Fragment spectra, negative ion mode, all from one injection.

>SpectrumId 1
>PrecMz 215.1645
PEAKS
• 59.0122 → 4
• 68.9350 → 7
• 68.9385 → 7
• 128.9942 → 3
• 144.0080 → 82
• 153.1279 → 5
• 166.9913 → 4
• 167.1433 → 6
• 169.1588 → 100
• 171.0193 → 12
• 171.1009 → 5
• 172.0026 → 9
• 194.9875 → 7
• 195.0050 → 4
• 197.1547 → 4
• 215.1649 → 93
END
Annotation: Mass differences fit CH2O2 to 169.1588. The spectrum may be mixed. RT 58 s. Collision energy 40.

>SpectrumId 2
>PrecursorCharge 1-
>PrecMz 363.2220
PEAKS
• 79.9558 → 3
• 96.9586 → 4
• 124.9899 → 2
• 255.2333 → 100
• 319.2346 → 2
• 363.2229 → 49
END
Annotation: Ion formula probably C18H35O5S-. Another ion of the same compound would help confirm this. RT 71 s. Collision energy 40.
Peaks: 363.2229 = precursor; 255.2333 = C16H31O2-

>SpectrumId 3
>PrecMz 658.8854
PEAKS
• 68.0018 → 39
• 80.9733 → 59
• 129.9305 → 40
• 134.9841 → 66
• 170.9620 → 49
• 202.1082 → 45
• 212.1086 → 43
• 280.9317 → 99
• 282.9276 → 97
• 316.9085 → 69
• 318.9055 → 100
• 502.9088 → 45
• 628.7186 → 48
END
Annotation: Likely inorganic or metal-containing ion. RT 52 s. Collision energy 40.

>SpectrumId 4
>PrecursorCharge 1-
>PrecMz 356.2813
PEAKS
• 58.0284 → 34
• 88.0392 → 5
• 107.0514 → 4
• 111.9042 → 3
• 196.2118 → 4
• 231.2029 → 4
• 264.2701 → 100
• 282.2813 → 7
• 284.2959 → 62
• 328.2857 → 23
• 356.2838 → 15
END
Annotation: Ion formula probably C20H38NO4-. RT 69 s. Collision energy 40.
Peaks: 356.2838 = precursor; 328.2857 = C19H38NO3- loss of CO; 284.2959 = C18H38NO- loss of C2O3; 264.2701 = C18H34N- loss of C2H4O4

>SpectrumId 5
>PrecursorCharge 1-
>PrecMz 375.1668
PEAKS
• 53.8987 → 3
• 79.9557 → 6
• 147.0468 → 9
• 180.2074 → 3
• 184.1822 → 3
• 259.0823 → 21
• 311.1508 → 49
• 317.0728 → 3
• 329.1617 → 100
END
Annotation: Ion formula probably C17H27O9-. RT 58 s. Collision energy 40.

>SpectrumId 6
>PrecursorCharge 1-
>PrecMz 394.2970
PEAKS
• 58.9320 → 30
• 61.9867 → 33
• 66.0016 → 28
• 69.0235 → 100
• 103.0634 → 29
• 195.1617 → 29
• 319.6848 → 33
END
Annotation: Ion formula probably C23H40NO4-. Some main peaks are unassigned, so the spectrum may be mixed. RT 70 s. Collision energy 40.

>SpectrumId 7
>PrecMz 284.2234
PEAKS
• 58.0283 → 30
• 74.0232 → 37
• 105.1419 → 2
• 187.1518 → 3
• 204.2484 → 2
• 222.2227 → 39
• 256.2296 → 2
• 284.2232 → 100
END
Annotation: [M-H]- of C16H31NO3; a weak lead is Gly-C14:0, CCCCCCCCCCCCCC(=O)NCC(=O)O or something close to it. RT 66 s. Collision energy 40.

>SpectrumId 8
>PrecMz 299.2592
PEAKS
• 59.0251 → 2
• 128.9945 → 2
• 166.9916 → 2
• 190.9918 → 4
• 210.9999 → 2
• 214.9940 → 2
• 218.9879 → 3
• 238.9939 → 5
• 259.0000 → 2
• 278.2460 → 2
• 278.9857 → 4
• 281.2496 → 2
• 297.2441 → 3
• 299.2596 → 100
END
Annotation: Ion formula probably C18H35O3-. RT 74 s. Collision energy 40.

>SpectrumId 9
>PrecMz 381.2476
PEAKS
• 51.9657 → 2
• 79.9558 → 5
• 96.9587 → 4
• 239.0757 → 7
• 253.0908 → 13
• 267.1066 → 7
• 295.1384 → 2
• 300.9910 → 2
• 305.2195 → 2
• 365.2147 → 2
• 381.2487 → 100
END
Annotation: Likely formula C22H38O3S ([M-H]-, ion C22H37O3S-). RT 70 s. Collision energy 40.

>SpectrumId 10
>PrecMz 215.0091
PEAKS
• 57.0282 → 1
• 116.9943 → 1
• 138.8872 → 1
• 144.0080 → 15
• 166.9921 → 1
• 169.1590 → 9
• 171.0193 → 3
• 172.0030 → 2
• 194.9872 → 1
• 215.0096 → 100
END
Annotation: No confident match or formula. The spectrum may be mixed. RT 58 s. Collision energy 40.

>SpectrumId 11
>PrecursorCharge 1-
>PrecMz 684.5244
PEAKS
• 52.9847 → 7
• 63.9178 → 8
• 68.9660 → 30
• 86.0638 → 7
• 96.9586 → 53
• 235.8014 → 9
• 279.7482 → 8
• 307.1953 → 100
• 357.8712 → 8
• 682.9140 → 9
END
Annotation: Likely inorganic or metal-containing ion. RT 64 s. Collision energy 40.

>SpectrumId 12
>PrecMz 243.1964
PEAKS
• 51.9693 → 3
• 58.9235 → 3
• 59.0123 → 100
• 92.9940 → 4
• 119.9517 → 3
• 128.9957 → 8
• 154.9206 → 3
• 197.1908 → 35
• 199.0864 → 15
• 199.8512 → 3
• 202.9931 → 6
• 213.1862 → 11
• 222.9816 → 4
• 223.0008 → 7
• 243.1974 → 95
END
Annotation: Ion formula probably C14H27O3-. RT 66 s. Collision energy 40.

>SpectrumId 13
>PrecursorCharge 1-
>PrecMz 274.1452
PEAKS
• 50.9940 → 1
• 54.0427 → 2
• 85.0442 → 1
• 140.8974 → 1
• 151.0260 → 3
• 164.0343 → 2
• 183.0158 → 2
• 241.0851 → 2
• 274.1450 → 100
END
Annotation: Ion formula probably C16H20NO3-. RT 74 s. Collision energy 40.

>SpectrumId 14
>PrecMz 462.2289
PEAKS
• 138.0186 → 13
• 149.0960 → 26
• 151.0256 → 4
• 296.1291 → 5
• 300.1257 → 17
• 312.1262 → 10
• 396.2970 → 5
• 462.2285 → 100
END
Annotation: Ion formula probably C28H32NO5-. RT 66 s. Collision energy 40.

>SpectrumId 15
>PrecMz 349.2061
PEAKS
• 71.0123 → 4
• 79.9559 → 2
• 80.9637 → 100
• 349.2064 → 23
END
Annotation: Ion formula probably C17H33O5S-. Some main peaks are unassigned, so the spectrum may be mixed. RT 62 s. Collision energy 40.

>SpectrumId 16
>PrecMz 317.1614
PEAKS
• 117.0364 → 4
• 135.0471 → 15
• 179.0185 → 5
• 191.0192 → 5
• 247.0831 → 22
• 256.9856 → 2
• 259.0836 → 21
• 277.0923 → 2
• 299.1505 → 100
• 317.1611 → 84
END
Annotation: Candidate ion formulas, none certain: C15H25O7- 0.89; C16H21N4O3- 0.11. Top candidate: [M-H]- of C15H26O7. Assuming C15H25O7-: fragments: 299.1505 C15H23O6-, 247.0831 C10H15O7-, 191.0192 C6H7O7-. Mass differences fit H2O to 299.1505. RT 58 s. Collision energy 40.

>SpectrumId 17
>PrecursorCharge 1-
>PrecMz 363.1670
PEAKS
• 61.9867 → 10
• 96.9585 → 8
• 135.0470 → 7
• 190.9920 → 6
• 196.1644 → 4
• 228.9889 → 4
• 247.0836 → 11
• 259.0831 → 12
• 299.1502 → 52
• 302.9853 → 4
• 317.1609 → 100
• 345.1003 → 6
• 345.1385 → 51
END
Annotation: Mass differences fit CH2O2 to 317.1609, CH2O2 + H2O to 299.1502. RT 58 s. Collision energy 40.

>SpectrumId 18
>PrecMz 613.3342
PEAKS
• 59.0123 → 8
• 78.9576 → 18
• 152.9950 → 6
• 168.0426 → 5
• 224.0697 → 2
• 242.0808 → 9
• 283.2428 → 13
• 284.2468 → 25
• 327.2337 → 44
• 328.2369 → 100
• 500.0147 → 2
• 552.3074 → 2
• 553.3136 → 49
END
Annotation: The ion is C31H51NO9P-. The selected precursor is its M+1 isotope peak. RT 56 s. Collision energy 40.

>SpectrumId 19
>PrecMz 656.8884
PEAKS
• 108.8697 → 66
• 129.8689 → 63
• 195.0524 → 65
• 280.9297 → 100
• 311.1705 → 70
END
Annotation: Likely inorganic or metal-containing ion. RT 53 s. Collision energy 40.

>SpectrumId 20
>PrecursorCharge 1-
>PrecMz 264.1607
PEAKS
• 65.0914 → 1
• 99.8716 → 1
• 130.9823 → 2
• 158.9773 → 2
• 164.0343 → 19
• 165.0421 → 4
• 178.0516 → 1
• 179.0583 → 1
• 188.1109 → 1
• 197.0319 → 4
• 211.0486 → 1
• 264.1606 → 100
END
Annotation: Ion formula probably C15H22NO3-. RT 73 s. Collision energy 40.
Peaks: 264.1606 = precursor; 178.0516 = C9H8NO3- loss of C6H14; 165.0421 = C8H7NO3-•; 164.0343 = C8H6NO3-

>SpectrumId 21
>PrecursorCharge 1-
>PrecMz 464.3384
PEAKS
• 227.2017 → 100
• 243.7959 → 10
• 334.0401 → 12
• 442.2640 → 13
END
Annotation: Ion formula probably C27H46NO5-. RT 57 s. Collision energy 40.
Peaks: 227.2017 = C14H27O2-

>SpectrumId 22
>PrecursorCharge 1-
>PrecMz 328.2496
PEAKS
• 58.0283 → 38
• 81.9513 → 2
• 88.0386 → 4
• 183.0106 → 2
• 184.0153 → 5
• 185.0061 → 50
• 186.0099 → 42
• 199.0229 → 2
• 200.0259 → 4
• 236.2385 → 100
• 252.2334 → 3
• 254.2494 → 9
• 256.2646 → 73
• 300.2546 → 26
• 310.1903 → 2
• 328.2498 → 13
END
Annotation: Ion formula probably C18H34NO4-. RT 54 s. Collision energy 40.
Peaks: 328.2498 = precursor; 300.2546 = C17H34NO3- loss of CO; 256.2646 = C16H34NO- loss of C2O3; 254.2494 = C16H32NO- loss of C2H2O3; 236.2385 = C16H30N- loss of C2H4O4

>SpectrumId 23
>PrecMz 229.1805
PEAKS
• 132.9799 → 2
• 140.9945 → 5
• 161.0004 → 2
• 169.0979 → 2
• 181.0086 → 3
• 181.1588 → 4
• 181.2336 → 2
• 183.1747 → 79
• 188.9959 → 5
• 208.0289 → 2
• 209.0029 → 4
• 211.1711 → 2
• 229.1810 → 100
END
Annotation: Candidate ion formulas, none certain: C13H25O3- 0.68. Assuming C13H25O3-: fragment formulas: 183.1747 C12H23O-, 181.1588 C12H21O-. Mass differences fit CH2O2 to 183.1747. RT 64 s. Collision energy 40.

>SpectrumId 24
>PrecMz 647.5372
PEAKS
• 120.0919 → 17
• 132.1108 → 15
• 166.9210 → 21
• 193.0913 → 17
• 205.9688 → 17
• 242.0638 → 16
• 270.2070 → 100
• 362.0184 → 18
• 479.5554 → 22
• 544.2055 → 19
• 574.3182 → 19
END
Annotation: Candidate ion formulas, none certain: C39H71N2O5- 0.17. RT 62 s. Collision energy 40.

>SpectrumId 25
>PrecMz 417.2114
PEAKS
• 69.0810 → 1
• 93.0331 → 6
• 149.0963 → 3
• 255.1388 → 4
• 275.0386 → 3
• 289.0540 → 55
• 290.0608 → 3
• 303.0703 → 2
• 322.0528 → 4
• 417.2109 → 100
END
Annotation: Likely formula C24H34O4S ([M-H]-, ion C24H33O4S-). Class: Benzene and substituted derivatives. RT 64 s. Collision energy 40.
Peaks: 417.2109 = precursor; 289.0540 = C15H13O4S-; 275.0386 = C14H11O4S-; 255.1388 = C17H19O2-; 149.0963 = C10H13O-

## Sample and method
Organism: Mus musculus
Acquired on: Thermo Q Exactive Plus Orbitrap
Material: heart
Treatment: sham surgery (control)
Genotype: Fgf21 floxed control (wild type)
Time: 8 weeks post-surgery
Method: negative ion mode, reversed phase C18
This injection: sample source: Heart
Study: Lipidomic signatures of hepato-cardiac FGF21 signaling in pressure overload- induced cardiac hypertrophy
